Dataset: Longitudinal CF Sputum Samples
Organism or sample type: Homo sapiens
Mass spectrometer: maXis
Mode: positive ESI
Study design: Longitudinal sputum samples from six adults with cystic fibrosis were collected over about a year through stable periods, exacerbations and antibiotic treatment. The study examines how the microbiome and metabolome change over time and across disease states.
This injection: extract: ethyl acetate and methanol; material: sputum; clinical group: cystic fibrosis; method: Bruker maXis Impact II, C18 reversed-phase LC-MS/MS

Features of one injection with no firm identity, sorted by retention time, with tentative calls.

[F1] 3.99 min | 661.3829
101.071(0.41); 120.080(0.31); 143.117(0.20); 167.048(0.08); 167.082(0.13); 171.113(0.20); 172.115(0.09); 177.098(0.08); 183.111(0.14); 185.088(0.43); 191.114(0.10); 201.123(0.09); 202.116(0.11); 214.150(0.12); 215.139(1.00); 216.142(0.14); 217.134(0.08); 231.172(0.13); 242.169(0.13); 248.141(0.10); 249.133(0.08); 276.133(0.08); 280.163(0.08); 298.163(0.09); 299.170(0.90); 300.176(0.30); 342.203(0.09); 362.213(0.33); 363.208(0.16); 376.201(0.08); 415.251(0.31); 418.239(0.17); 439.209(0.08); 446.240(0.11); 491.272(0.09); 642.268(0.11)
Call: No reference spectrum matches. No confident formula. Small ions: 120.080 C8H10N+, 101.071 C4H9N2O+. Often a marker: 120.080 (phenylalanine immonium); isomers are possible.

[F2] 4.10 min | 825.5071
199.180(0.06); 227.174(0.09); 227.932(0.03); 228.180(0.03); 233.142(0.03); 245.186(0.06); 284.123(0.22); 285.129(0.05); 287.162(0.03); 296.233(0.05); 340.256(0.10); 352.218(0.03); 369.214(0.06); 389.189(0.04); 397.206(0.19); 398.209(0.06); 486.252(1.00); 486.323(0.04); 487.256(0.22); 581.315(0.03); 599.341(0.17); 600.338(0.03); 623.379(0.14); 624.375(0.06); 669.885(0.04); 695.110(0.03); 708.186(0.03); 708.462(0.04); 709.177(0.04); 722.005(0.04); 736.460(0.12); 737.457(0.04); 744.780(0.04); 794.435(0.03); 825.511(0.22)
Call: Ion formula probably C39H69N8O11+. Estimated probability 0.76.
Assigned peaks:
- 825.511 C39H69N8O11+ precursor
- 736.460 C36H62N7O9+ (loss of C3H7NO2)
- 708.462 C35H62N7O8+ (loss of C4H7NO3)
- 486.323 C18H44N7O8+
- 340.256 C16H32N6O2+•
- 296.233 C16H30N3O2+
- 284.123 C12H18N3O5+
- 245.186 C12H25N2O3+
- 199.180 C11H23N2O+

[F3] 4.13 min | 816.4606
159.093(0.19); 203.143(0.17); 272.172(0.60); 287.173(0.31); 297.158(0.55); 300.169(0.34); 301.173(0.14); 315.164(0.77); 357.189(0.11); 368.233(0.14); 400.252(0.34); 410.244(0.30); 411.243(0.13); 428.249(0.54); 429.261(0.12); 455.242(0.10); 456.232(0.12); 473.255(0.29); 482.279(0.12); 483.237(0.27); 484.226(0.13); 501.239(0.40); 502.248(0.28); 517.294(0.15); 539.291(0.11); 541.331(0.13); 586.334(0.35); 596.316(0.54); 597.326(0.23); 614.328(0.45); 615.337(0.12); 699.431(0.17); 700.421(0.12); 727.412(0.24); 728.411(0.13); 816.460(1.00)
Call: Ion formula probably C39H62N9O10+. Estimated probability 0.52.
Assigned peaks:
- 816.460 C39H62N9O10+ precursor
- 728.411 C37H56N6O9+•
- 727.412 C36H55N8O8+ (loss of C3H7NO2)
- 700.421 C32H58N7O10+ (loss of C7H4N2)
- 615.337 C32H47N4O8+
- 614.328 C30H44N7O7+
- 597.326 C32H45N4O7+
- 539.291 C23H39N8O7+
- 501.239 C19H33N8O8+
- 483.237 C28H35O7+
- 455.242 C27H35O6+
- 410.244 C24H32N3O3+
- 400.252 C13H34N7O7+
- 368.233 C22H30N3O2+
- 297.158 C18H21N2O2+
- 287.173 C13H19N8+
- 272.172 C11H22N5O3+
- 203.143 C14H19O+

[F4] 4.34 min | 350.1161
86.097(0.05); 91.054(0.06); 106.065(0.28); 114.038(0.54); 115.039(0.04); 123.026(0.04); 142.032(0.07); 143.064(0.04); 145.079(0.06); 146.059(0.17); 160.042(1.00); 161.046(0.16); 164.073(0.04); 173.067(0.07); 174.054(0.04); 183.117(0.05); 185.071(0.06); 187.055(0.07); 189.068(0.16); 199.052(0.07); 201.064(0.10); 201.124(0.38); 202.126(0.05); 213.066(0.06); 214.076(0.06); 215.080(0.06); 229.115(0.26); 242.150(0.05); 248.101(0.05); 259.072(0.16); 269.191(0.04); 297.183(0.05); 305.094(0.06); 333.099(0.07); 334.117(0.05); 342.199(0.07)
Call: Ion C16H20N3O4S+, likely [M+H]+ of C16H19N3O4S; structure open.

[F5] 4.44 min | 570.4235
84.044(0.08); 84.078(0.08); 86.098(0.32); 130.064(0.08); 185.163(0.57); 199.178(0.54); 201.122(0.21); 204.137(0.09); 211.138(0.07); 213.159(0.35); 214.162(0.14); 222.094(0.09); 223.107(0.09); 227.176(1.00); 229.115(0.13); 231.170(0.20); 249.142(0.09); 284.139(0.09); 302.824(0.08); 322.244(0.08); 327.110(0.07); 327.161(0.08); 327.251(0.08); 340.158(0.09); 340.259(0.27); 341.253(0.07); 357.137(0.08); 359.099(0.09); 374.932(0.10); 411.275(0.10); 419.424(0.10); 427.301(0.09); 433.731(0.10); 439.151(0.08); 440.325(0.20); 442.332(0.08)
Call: Ion C29H56N5O6+, likely [M+H]+ of C29H55N5O6; structure open. A better scan would help confirm this. Estimated probability 0.92.
Assigned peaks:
- 440.325 C27H42N3O2+ (loss of C2H14N2O4)
- 411.275 C23H39O6+ (loss of C6H17N5)
- 340.259 C18H34N3O3+
- 322.244 C13H32N5O4+
- 284.139 C16H18N3O2+
- 231.170 C11H23N2O3+
- 227.176 C12H23N2O2+
- 223.107 C11H15N2O3+
- 213.159 C11H21N2O2+
- 201.122 C9H17N2O3+
- 130.064 C9H8N+
- 84.044 C4H6NO+

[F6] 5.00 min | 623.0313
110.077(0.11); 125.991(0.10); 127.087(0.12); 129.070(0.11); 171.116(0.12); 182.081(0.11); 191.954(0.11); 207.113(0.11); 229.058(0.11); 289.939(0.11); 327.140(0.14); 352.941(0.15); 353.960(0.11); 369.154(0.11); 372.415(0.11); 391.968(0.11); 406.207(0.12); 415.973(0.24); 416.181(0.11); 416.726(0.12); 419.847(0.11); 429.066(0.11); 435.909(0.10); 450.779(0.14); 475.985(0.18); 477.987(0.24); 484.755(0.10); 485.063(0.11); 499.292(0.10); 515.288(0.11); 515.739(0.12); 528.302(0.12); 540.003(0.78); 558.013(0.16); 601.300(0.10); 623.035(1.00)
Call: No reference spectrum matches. No confident formula. Small ions: 129.070 C10H9+, 127.087 C6H11N2O+.

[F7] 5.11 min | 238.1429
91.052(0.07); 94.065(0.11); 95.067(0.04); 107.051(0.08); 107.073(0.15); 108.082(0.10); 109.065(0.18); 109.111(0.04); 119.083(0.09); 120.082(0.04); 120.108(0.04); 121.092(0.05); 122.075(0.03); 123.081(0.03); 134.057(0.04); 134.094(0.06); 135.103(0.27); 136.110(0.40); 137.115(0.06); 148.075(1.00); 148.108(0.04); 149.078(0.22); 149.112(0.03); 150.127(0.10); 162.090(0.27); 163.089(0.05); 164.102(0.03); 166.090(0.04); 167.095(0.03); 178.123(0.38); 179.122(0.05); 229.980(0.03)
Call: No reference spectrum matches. No confident formula. Mass differences fit C2H4O2 to 178.123. Small ions: 150.127 C10H16N+, 109.065 C7H9O+, 94.065 C6H8N+.

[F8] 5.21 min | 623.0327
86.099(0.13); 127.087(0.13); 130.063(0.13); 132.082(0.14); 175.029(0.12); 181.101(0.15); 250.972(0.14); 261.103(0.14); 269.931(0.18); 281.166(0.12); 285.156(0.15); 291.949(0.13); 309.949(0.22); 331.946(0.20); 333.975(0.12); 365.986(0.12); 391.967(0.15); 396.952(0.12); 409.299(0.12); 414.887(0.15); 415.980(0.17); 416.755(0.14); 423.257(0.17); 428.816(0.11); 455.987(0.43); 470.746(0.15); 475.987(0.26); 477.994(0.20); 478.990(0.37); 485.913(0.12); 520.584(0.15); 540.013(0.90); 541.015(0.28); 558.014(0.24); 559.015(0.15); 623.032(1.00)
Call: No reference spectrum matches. No confident formula. Mass differences fit CH2O2 + H2O to 559.015. Small ions: 127.087 C6H11N2O+.

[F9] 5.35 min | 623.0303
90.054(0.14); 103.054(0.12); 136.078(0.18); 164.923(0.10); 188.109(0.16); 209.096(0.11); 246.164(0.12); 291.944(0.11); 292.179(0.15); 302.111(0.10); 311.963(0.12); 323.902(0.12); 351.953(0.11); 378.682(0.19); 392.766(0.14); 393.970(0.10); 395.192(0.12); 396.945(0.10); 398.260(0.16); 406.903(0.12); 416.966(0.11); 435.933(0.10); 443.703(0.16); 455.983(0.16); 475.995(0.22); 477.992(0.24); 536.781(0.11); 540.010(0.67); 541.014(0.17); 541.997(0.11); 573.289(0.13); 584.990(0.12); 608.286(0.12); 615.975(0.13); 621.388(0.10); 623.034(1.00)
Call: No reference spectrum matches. No confident formula. Small ions: 103.054 C8H7+, 90.054 C3H8NO2+.

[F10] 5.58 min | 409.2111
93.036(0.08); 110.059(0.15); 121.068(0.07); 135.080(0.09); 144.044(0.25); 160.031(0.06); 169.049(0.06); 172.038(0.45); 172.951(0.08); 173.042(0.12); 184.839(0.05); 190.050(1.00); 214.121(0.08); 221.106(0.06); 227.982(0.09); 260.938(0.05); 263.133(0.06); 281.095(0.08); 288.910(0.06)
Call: Ion C24H29N2O4+, likely [M+H]+ of C24H28N2O4; structure open. Estimated probability 0.71.
Assigned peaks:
- 281.095 C21H13O+ (loss of C3H16N2O3)
- 221.106 C15H13N2+ (loss of C9H16O4)
- 190.050 C10H8NO3+
- 172.038 C10H6NO2+
- 169.049 C8H9O4+
- 144.044 C9H6NO+
- 135.080 C9H11O+
- 110.059 C6H8NO+

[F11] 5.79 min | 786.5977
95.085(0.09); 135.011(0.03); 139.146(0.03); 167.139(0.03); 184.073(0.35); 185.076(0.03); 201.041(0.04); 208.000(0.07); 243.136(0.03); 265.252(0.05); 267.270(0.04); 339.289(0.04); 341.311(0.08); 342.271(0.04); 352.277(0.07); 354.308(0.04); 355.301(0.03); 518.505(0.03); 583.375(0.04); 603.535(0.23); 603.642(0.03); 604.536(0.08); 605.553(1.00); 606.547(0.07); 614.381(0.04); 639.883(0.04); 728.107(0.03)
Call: Ion formula probably C44H85NO8P+. Likely class: Glycerophospholipids. Estimated probability 0.75.
Assigned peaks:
- 605.553 C42H71NO+•
- 603.535 C39H71O4+ (loss of C5H14NO4P)
- 265.252 C18H33O+
- 208.000 C5H7NO6P+
- 95.085 C7H11+

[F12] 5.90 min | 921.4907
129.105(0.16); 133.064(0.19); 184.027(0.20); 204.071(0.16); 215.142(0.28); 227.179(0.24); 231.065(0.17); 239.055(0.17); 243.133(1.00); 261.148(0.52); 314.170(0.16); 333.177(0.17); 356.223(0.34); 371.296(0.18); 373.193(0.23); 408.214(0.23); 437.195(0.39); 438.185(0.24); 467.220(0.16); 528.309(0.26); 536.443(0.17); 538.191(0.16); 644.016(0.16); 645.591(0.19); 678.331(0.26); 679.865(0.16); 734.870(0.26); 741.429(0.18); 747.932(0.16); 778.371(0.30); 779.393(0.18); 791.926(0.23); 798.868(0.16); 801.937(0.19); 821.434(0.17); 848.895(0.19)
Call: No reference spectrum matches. No confident formula. Mass differences fit C6H12O6 to 741.429.

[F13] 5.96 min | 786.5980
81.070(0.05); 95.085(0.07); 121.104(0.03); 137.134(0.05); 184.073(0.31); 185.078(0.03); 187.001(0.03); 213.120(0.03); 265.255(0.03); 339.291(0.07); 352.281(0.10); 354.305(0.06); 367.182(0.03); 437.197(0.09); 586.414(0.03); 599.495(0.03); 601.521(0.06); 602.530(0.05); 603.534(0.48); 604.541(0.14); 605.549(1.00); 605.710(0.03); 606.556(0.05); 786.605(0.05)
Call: Ion formula probably C44H85NO8P+. Likely class: Glycerophospholipids. Estimated probability 0.69.
Assigned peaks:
- 786.605 C44H85NO8P+ precursor
- 606.556 C35H77NO4P+ (loss of C9H8O4)
- 605.549 C39H73O4+ (loss of C5H12NO4P)
- 604.541 C35H75NO4P+ (loss of C9H10O4)
- 603.534 C39H71O4+ (loss of C5H14NO4P)
- 602.530 C42H68NO+ (loss of C2H17O7P)
- 95.085 C7H11+
- 81.070 C6H9+

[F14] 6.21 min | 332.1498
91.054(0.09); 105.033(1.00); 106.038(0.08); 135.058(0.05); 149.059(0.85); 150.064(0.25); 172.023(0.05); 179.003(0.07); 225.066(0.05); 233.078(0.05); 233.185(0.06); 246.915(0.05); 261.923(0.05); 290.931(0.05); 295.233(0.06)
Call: [M+NH4]+ of C18H18O5, probably Diethylene glycol dibenzoate, O=C(OCCOCCOC(=O)c1ccccc1)c1ccccc1. Likely class: Benzene and substituted derivatives. A better scan would help confirm this. Estimated probability 0.81.
Candidates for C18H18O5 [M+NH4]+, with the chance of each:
- Diethylene glycol dibenzoate, O=C(OCCOCCOC(=O)c1ccccc1)c1ccccc1 (0.81)
- none of these (0.19)
Assigned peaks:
- 172.023 C6H6NO5+ (loss of C12H16)
- 149.059 C9H9O2+ (piece *CCOC(=O)c1ccccc1)
- 105.033 C7H5O+ benzoyl
- 91.054 C7H7+

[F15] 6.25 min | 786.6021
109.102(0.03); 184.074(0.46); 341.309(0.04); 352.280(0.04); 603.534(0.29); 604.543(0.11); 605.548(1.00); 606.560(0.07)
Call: Ion formula probably C44H85NO8P+. A better scan would help confirm this. Estimated probability 0.78.
Assigned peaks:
- 605.548 C39H73O4+ (loss of C5H12NO4P)
- 603.534 C39H71O4+ (loss of C5H14NO4P)

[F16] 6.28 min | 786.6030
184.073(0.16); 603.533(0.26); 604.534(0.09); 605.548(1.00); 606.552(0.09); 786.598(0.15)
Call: Ion formula probably C44H85NO8P+. A better scan would help confirm this. Estimated probability 0.60.
Assigned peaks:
- 786.598 C44H85NO8P+ precursor
- 605.548 C39H73O4+ (loss of C5H12NO4P)
- 603.533 C39H71O4+ (loss of C5H14NO4P)
